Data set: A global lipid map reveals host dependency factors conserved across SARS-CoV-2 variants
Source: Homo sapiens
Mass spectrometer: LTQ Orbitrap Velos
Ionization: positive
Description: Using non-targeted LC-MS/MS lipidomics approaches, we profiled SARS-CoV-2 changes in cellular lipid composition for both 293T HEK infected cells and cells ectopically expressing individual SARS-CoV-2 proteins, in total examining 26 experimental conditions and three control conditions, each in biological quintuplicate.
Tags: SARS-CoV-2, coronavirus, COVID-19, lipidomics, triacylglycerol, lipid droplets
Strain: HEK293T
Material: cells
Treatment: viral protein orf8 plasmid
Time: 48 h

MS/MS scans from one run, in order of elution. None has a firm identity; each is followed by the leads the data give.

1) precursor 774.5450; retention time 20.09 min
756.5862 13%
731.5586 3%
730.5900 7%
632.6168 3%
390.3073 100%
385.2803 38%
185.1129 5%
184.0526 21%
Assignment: Best ion formula, uncertain: C45H77NO7P+. A better scan would help confirm this.

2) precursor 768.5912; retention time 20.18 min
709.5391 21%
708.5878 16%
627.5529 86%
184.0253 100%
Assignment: Best ion formula, uncertain: C44H83NO7P+. A better scan would help confirm this.

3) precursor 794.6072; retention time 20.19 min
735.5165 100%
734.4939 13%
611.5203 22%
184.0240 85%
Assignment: Best ion formula, uncertain: C46H85NO7P+.

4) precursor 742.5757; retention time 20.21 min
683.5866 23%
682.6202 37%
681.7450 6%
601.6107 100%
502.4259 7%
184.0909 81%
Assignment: Best ion formula, uncertain: C42H81NO7P+. A better scan would help confirm this.

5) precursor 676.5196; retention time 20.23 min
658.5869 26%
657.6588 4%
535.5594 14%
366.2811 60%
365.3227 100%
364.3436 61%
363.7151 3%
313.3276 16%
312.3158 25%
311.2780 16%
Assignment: Best ion formula, uncertain: C37H73NO7P+. What was isolated is the M+2 isotope of that ion.

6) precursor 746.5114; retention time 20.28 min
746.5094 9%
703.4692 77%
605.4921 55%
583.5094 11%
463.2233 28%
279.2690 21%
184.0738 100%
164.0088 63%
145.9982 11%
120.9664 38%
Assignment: Best ion formula, uncertain: C41H74NNaO7P+. Class: Glycerophospholipids. A better scan would help confirm this.
Peak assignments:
  746.5094 = C41H74NNaO7P+ precursor
  703.4692 = C39H69NaO7P+ (C2H5N lost)
  463.2233 = C23H37NaO6P+
  279.2690 = C19H35O+
  164.0088 = C2H8NNaO4P+
  145.9982 = C2H6NNaO3P+

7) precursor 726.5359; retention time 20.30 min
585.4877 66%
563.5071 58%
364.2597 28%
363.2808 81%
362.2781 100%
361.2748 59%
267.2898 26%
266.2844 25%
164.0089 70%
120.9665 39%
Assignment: Ion formula C41H75NO7P+; adduct and structure open. What was isolated is the M+2 isotope of that ion.

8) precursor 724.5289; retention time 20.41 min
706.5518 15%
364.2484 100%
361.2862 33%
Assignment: Best ion formula, uncertain: C41H75NO7P+. Class: Glycerophospholipids. A better scan would help confirm this.
Peak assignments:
  364.2484 = C21H34NO4+
  361.2862 = C20H42O3P+

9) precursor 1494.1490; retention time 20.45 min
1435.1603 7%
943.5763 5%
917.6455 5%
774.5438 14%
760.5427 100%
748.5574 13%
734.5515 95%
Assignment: Best ion formula, uncertain: C80H164N2NaO16P2+. Another ion of the same compound would help confirm this. Some main peaks are unassigned, so the spectrum may be mixed.

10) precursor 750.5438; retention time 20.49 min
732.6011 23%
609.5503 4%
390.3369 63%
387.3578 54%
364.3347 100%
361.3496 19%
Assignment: Probably PE 38:4, C43H78NO8P, as [M+H-H2O]+. A better scan would help confirm this.
Peak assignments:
  390.3369 = C25H44NO2+

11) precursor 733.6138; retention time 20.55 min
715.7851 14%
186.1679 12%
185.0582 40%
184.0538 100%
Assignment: Best ion formula, uncertain: C41H84N2O6P+. What was isolated is the M+2 isotope of that ion.

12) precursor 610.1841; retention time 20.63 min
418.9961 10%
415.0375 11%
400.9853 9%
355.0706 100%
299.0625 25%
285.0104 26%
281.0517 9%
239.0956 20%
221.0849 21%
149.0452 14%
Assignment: Likely siloxane background ion.

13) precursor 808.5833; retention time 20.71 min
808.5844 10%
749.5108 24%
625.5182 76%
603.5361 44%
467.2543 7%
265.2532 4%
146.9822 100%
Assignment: Ion formula C44H84NNaO8P+; adduct and structure open. Class: Glycerophospholipids.
Peak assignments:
  808.5844 = C44H84NNaO8P+ precursor
  749.5108 = C41H75NaO8P+ (C3H9N lost)
  467.2543 = C23H41NaO6P+
  146.9822 = C2H5NaO4P+

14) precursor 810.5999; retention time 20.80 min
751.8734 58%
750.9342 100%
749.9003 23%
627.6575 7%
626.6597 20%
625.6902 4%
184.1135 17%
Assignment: Best ion formula, uncertain: C46H85NO8P+. A better scan would help confirm this. Some main peaks are unassigned, so the spectrum may be mixed.

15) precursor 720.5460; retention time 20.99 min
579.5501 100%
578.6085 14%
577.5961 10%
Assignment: Best ion formula, uncertain: C39H77NO8P+. What was isolated is the M+2 isotope of that ion.

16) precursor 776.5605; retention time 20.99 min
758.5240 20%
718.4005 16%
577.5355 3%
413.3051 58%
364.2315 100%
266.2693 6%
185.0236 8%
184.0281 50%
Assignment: Best ion formula, uncertain: C45H79NO7P+. Class: Glycerophospholipids.
Peak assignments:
  758.5240 = C45H75O7P+•
  184.0281 = C8H9O3P+•

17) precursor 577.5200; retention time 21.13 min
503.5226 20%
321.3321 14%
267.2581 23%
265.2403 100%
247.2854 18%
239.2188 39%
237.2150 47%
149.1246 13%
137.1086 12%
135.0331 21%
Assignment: Ion formula C37H69O4+; adduct and structure open. A better scan would help confirm this. Some main peaks are unassigned, so the spectrum may be mixed.

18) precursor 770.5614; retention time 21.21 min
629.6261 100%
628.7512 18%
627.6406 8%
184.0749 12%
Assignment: Best ion formula, uncertain: C43H79NO8P+. What was isolated is the M+2 isotope of that ion.

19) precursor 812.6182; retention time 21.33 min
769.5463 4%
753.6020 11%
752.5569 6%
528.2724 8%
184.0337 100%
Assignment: Best ion formula, uncertain: C46H87NO8P+. A better scan would help confirm this.

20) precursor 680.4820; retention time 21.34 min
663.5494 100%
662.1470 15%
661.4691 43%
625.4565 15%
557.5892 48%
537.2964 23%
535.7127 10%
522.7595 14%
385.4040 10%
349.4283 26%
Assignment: Best ion formula, uncertain: C42H67NO4P+. Another ion of the same compound would help confirm this. Some main peaks are unassigned, so the spectrum may be mixed.

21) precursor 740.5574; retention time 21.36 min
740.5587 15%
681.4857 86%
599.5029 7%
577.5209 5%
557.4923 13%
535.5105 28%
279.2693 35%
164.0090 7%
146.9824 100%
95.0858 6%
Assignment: Likely formula C40H80NO7P ([M+Na]+, ion C40H80NNaO7P+). Class: Glycerophospholipids.
Peak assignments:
  740.5587 = C40H80NNaO7P+ precursor
  681.4857 = C37H71NaO7P+ (C3H9N lost)
  577.5209 = C37H69O4+ (C3H11NNaO3P lost)
  535.5105 = C35H67O3+
  279.2693 = C19H35O+
  164.0090 = C2H8NNaO4P+
  146.9824 = C2H5NaO4P+
  95.0858 = C7H11+

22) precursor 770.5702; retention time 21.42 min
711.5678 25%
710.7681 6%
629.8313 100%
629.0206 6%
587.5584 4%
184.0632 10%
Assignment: Best ion formula, uncertain: C43H81NO8P+. Some main peaks are unassigned, so the spectrum may be mixed.

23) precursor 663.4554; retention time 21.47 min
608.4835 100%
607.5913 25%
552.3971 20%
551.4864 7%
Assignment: Ion formula C42H64O4P+; adduct and structure open. A better scan would help confirm this.

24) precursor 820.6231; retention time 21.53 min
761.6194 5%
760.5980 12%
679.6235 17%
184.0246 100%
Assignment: Best ion formula, uncertain: C48H87NO7P+. A better scan would help confirm this.

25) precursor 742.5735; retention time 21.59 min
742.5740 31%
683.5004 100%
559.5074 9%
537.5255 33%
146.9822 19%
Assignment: Likely formula C40H82NO7P ([M+Na]+, ion C40H82NNaO7P+). Class: Glycerophospholipids.
Peak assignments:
  742.5740 = C40H82NNaO7P+ precursor
  683.5004 = C37H73NaO7P+ (C3H9N lost)
  537.5255 = C35H69O3+
  146.9822 = C2H5NaO4P+

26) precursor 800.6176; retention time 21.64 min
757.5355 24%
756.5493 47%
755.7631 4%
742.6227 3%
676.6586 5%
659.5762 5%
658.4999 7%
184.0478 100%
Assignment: Best ion formula, uncertain: C45H87NO8P+. A better scan would help confirm this.

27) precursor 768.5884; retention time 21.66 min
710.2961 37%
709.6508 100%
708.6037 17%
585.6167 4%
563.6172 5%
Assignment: Best ion formula, uncertain: C42H84NNaO7P+. Some main peaks are unassigned, so the spectrum may be mixed.

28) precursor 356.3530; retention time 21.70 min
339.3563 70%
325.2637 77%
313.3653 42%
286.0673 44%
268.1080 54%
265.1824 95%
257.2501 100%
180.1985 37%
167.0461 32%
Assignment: Ion formula C22H46NO2+; adduct and structure open. Some main peaks are unassigned, so the spectrum may be mixed.

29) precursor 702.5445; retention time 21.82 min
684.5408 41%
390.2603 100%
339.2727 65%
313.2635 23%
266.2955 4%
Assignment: Best ion formula, uncertain: C39H77NO7P+. A better scan would help confirm this.

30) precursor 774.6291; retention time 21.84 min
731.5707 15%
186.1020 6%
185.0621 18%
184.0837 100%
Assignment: Best ion formula, uncertain: C44H87NO7P+. What was isolated is the M+2 isotope of that ion.

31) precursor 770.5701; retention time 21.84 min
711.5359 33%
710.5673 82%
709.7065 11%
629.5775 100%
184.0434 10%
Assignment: Ion formula C43H81NO8P+; adduct and structure open. Class: Glycerophospholipids. A better scan would help confirm this.
Peak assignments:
  711.5359 = C41H76O7P+ (C2H5NO lost)

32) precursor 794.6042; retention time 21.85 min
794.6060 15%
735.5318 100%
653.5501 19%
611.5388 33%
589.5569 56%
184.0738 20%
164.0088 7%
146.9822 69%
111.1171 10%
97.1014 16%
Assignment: Tentatively the lipid PC O-36:2 (C44H86NO7P, [M+Na]+).
Peak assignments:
  794.6060 = C44H86NNaO7P+ precursor
  735.5318 = C41H77NaO7P+ (C3H9N lost)
  589.5569 = C39H73O3+
  164.0088 = C2H8NNaO4P+
  146.9822 = C2H5NaO4P+
  111.1171 = C8H15+
  97.1014 = C7H13+

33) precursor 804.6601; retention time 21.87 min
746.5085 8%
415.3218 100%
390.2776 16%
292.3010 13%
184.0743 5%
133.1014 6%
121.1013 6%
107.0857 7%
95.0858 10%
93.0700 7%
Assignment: Low-mass fragments fit 133.1014 C10H13+, 121.1013 C9H13+, 107.0857 C8H11+, 95.0858 C7H11+, 93.0700 C7H9+.

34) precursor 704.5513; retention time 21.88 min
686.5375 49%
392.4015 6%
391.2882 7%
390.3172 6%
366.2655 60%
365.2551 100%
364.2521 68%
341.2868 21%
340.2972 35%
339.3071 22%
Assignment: Best ion formula, uncertain: C39H77NO7P+. What was isolated is the M+2 isotope of that ion.
